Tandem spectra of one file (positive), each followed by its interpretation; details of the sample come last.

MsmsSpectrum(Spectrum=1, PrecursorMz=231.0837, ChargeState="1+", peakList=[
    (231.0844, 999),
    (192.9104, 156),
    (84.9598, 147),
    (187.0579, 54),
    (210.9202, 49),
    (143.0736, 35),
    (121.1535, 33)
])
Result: Ion formula C8H16NaO6+; adduct and structure open. Another ion of the same compound would help confirm this. Elutes at 0.5 min.

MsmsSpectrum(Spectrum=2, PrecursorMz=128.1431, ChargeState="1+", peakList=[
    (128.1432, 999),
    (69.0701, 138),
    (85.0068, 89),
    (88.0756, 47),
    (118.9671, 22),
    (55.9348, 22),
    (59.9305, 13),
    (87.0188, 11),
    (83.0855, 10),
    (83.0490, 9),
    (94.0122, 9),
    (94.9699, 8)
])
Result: Ion formula C8H18N+; adduct and structure open. Elutes at 8.2 min.

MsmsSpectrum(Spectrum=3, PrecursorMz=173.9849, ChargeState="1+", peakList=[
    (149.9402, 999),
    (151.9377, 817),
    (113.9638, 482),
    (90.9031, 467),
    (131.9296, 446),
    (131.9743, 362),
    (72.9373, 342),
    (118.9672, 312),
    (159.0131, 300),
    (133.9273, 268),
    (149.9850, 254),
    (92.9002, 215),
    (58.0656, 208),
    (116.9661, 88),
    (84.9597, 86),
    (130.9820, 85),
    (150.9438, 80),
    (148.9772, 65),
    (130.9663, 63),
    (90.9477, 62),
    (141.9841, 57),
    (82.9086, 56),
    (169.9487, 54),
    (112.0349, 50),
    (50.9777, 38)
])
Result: Likely inorganic or metal-containing ion. Elutes at 0.3 min.

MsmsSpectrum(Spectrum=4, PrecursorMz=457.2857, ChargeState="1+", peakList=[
    (401.2239, 999, "C24H34O3P+ (loss of C4H8)"),
    (345.1609, 435, "C20H26O3P+ (loss of C8H16)"),
    (289.0994, 148, "C16H18O3P+ (loss of C12H24)"),
    (402.2274, 114),
    (457.2808, 91),
    (404.2354, 90),
    (451.1743, 77),
    (160.9415, 76)
])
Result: Ion formula probably C28H42O3P+. Elutes at 8.7 min.
Ranked candidates for C28H41O3P [M+H]+: CC(C)(C)c1cc(C(C)(C)C)c2op(O)oc3c(C(C)(C)C)cc(C(C)(C)C)cc3c2c1, p=0.27; none of these, p=0.73

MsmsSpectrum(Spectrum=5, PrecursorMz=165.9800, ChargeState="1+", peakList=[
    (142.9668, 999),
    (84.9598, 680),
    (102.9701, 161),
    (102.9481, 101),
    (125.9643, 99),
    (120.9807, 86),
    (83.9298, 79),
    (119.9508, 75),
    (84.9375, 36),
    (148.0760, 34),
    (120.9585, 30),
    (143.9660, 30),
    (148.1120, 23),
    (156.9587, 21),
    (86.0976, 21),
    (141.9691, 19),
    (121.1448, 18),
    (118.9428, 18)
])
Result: Likely inorganic or metal-containing ion. Elutes at 0.5 min.

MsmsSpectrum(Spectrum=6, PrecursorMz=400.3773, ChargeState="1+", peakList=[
    (311.2938, 999, "C20H39O2+ (loss of C4H11NO)"),
    (400.3782, 283, "C24H50NO3+ (precursor)"),
    (312.2984, 103),
    (338.8175, 70),
    (306.0117, 68),
    (235.8068, 65)
])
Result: Ion formula probably C24H50NO3+. Elutes at 7.9 min.

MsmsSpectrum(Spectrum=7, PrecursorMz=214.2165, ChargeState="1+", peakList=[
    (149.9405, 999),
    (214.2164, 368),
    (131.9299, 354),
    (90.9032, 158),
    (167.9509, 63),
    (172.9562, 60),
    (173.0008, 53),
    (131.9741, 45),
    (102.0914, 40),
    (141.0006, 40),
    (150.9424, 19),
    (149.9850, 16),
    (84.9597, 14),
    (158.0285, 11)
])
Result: Likely inorganic or metal-containing ion. Elutes at 6.2 min.

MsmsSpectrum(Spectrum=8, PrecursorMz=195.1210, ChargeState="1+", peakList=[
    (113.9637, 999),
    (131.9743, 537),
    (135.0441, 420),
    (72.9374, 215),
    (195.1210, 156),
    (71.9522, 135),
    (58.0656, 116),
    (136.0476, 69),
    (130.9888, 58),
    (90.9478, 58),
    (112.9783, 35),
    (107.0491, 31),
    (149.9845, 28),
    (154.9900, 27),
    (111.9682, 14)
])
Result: Ion formula probably C11H16NO2+. The selected precursor is its M+1 isotope peak. Elutes at 2.7 min.

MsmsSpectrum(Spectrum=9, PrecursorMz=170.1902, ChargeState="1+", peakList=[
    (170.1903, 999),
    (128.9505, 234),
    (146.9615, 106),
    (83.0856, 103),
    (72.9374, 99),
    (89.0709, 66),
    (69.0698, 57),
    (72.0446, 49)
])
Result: Ion formula C11H24N+; adduct and structure open. Elutes at 11.7 min.

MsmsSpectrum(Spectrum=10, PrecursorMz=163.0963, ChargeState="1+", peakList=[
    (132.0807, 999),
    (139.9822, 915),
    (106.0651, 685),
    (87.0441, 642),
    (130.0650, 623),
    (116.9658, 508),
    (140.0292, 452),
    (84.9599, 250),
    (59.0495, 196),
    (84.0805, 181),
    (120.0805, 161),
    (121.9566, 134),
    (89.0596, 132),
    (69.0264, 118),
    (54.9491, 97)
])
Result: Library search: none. No confident formula. Elutes at 0.5 min.

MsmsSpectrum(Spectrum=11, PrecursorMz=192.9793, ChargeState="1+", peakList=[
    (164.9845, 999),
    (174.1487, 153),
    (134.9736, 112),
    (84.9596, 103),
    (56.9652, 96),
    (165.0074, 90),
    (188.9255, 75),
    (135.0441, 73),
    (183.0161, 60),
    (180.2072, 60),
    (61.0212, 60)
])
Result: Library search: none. No confident formula. Neutral losses: CO to 164.9845. Elutes at 0.3 min.

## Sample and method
MS platform: Q Exactive
Study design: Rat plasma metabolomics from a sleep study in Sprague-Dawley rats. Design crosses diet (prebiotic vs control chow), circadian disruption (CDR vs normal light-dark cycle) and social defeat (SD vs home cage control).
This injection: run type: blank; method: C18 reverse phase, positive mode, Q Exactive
Study: ONR Primary - Rat - plasma
Tags: GNPS, ONR, sleep, metabolomics
